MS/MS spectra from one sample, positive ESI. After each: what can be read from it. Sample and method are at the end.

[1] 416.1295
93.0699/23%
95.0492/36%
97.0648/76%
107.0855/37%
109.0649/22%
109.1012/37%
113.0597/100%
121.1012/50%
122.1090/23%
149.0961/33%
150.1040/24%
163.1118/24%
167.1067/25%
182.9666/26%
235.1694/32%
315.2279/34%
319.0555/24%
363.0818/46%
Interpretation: By mass alone: 167.1067 C10H15O2+, 163.1118 C11H15O+, 149.0961 C10H13O+, 121.1012 C9H13+, 113.0597 C6H9O2+, 109.1012 C8H13+, 109.0649 C7H9O+, 107.0855 C8H11+, 97.0648 C6H9O+, 95.0492 C6H7O+, 93.0699 C7H9+. Formula candidates: C12H28NNaO11P+ (95% of fragment height). Eluted at 6.7 min.

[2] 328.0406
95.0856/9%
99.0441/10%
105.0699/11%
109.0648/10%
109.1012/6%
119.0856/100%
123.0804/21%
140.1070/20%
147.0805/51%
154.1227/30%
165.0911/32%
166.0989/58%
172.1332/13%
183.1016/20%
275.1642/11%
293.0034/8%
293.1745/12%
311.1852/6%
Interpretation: By mass alone: 123.0804 C8H11O+, 119.0856 C9H11+, 109.1012 C8H13+, 109.0648 C7H9O+, 105.0699 C8H9+, 99.0441 C5H7O2+, 95.0856 C7H11+. Formula candidates: C14H15ClNO4S+ (78% of fragment height). Eluted at 6.8 min.

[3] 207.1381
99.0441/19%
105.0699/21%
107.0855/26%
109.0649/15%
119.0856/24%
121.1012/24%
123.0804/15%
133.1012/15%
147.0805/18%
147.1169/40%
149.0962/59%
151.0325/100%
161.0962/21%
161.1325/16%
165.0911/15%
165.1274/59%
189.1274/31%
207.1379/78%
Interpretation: The ion is C13H19O2+. Eluted at 6.9 min.
Peaks:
207.1379 C13H19O2+ precursor
189.1274 C13H17O+ (loss of H2O)
165.1274 C11H17O+ (loss of C2H2O)
165.0911 C10H13O2+ (loss of C3H6)
161.1325 C12H17+ (loss of CH2O2)
161.0962 C11H13O+ (loss of C2H6O)
149.0962 C10H13O+ (loss of C3H6O)
147.1169 C11H15+ (loss of C2H4O2)
147.0805 C10H11O+ (loss of C3H8O)
133.1012 C10H13+ (loss of C3H6O2)
123.0804 C8H11O+ (loss of C5H8O)
121.1012 C9H13+ (loss of C4H6O2)
119.0856 C9H11+ (loss of C4H8O2)
109.0649 C7H9O+ (loss of C6H10O)
107.0855 C8H11+ (loss of C5H8O2)
105.0699 C8H9+ (loss of C5H10O2)
99.0441 C5H7O2+ (loss of C8H12)

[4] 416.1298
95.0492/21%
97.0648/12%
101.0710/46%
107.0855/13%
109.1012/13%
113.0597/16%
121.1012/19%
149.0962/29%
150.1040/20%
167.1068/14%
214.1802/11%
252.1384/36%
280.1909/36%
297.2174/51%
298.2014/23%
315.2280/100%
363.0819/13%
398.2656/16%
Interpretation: By mass alone: 167.1068 C10H15O2+, 149.0962 C10H13O+, 121.1012 C9H13+, 113.0597 C6H9O2+, 109.1012 C8H13+, 107.0855 C8H11+, 101.0710 C4H9N2O+, 97.0648 C6H9O+, 95.0492 C6H7O+. Eluted at 6.6 min.

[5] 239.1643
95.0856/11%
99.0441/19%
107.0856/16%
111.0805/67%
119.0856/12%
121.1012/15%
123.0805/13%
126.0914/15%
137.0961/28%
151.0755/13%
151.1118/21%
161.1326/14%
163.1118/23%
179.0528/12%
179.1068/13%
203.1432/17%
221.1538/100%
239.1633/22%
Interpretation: C14H23O3+; most likely C14H22O3 as [M+H]+. No structure assigned. Eluted at 6.8 min.
Peaks:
239.1633 C14H23O3+ precursor
221.1538 C14H21O2+ (loss of H2O)
203.1432 C14H19O+ (loss of 2 H2O)
179.1068 C11H15O2+ (loss of C3H8O)
163.1118 C11H15O+ (loss of C3H8O2)
161.1326 C12H17+ (loss of C2H6O3)
151.1118 C10H15O+ (loss of C4H8O2)
151.0755 C9H11O2+ (loss of C5H12O)
137.0961 C9H13O+ (loss of C5H10O2)
123.0805 C8H11O+ (loss of C6H12O2)
121.1012 C9H13+ (loss of C5H10O3)
119.0856 C9H11+ (loss of C5H12O3)
111.0805 C7H11O+ (loss of C7H12O2)
107.0856 C8H11+ (loss of C6H12O3)
99.0441 C5H7O2+ (loss of C9H16O)
95.0856 C7H11+ (loss of C7H12O3)

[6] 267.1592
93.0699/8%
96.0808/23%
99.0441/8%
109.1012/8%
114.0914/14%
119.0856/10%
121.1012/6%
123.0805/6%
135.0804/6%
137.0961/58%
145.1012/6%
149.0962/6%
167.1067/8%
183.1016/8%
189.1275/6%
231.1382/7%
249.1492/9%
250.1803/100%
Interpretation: C15H23O4+; most likely C15H22O4 as [M+H]+. No structure assigned. Some main peaks are unassigned, so the spectrum may be mixed. Eluted at 6.7 min.

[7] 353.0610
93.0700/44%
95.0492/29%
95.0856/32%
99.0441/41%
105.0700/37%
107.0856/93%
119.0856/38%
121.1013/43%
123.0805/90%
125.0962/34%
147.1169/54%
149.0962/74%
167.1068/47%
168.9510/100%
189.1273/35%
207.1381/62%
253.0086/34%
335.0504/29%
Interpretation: Neutral losses: H2O to 335.0504. By mass alone: 149.0962 C10H13O+, 147.1169 C11H15+, 125.0962 C8H13O+, 123.0805 C8H11O+, 121.1013 C9H13+, 119.0856 C9H11+, 107.0856 C8H11+, 105.0700 C8H9+, 99.0441 C5H7O2+, 95.0856 C7H11+, 95.0492 C6H7O+, 93.0700 C7H9+. Eluted at 6.7 min.

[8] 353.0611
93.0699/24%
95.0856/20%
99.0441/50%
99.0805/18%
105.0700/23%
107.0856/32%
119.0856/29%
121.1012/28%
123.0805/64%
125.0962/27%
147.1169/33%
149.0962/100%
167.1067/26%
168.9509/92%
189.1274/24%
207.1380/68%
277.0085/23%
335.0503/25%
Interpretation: Neutral losses: H2O to 335.0503. By mass alone: 149.0962 C10H13O+, 147.1169 C11H15+, 125.0962 C8H13O+, 123.0805 C8H11O+, 121.1012 C9H13+, 119.0856 C9H11+, 107.0856 C8H11+, 105.0700 C8H9+, 99.0805 C6H11O+, 99.0441 C5H7O2+, 95.0856 C7H11+, 93.0699 C7H9+. Eluted at 6.6 min.

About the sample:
Source given for the study: environmental samples
Acquired on: Q Exactive
Study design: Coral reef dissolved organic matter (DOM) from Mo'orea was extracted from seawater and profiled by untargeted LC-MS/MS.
Setting: coral reef, Mo'orea
Material: seawater DOM (PPL extract)
Method: Q Exactive LC-MS/MS, PPL extract
Title: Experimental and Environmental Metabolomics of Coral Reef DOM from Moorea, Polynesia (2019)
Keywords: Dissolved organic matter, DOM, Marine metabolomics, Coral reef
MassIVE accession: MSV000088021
